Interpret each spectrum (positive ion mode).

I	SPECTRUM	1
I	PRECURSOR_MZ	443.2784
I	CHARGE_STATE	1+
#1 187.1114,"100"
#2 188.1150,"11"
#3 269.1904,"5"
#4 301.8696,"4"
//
Best ion formula, uncertain: C27H39O5+. (p = 0.69). RT = 11.0 min.
Fragment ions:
  187.1114 C13H15O+
  269.1904 C19H25O+

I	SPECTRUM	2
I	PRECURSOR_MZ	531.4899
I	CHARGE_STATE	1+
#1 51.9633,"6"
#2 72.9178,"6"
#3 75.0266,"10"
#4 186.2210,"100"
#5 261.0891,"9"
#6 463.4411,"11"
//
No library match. Candidate ion formulas, none certain: C34H63N2O2+ (67% of fragment height). RT = 11.0 min

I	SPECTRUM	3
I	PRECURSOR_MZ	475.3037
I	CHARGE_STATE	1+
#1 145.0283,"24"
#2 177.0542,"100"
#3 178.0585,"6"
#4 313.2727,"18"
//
Tentatively COc1cc(C=CC(=O)OCCCCCCCCC=CCCCCCCCC(=O)O)ccc1O or a related isomer (C28H42O6, [M+H]+). (p = 0.51). RT = 11.3 min.
Possible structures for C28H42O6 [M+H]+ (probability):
  COc1cc(C=CC(=O)OCCCCCCCCC=CCCCCCCCC(=O)O)ccc1O 20%
  COC(=O)C=CCCCCCCCCCCCCCCOC(=O)C=Cc1ccc(O)c(OC)c1 16%
  CCCCCCC(CC=CCCCCCCCC(=O)O)OC(=O)C=Cc1ccc(O)c(OC)c1 3%
  something else 61%
Fragment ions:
  145.0283 C9H5O2+
  177.0542 C10H9O3+
  313.2727 C19H37O3+

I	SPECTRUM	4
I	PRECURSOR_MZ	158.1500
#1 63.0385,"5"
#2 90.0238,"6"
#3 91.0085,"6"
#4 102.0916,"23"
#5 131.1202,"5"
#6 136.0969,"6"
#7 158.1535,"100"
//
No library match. Formula: undetermined. RT = 13.2 min

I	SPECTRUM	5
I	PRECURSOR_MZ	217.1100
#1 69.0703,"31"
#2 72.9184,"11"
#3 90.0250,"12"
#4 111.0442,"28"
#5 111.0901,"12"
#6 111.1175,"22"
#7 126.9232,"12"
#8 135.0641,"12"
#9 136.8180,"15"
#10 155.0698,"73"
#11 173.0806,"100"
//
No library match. Formula: undetermined. Small ions: 111.1175 C8H15+, 69.0703 C5H9+. RT = 13.8 min

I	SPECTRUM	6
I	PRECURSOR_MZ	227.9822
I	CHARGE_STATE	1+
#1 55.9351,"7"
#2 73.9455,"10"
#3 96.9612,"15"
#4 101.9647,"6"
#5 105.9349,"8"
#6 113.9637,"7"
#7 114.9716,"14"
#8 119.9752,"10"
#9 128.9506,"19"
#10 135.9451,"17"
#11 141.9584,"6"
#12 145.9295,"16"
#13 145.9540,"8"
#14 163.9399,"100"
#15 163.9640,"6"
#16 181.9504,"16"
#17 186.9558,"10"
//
Reads as inorganic or metal-containing ion. (p = 0.80). RT = 14.4 min

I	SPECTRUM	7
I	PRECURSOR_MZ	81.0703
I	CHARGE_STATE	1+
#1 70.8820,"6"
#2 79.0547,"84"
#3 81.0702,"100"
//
Ion formula C6H9+; adduct and structure open. This scan alone may not settle the call. RT = 14.8 min

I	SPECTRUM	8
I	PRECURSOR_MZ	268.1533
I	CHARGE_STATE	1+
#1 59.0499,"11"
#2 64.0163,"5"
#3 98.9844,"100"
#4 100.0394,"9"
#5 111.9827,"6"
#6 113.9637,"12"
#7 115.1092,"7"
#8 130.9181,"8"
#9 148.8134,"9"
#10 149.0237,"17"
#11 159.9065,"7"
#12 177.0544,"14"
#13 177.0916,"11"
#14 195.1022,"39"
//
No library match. Formula: undetermined. Neutral losses: C3H9NO2 to 177.0916. Small ions: 100.0394 C4H6NO2+, 59.0499 C3H7O+. RT = 15.0 min

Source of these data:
Listed for the study as a whole: Bacteria, Fungi
Instrument: Q Exactive Plus
Preparation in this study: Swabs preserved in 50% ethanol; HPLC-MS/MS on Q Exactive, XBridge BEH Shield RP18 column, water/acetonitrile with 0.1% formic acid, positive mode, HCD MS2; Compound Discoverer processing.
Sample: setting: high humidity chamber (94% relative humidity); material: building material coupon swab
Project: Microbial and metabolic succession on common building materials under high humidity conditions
Tags: metabolomics, built environment
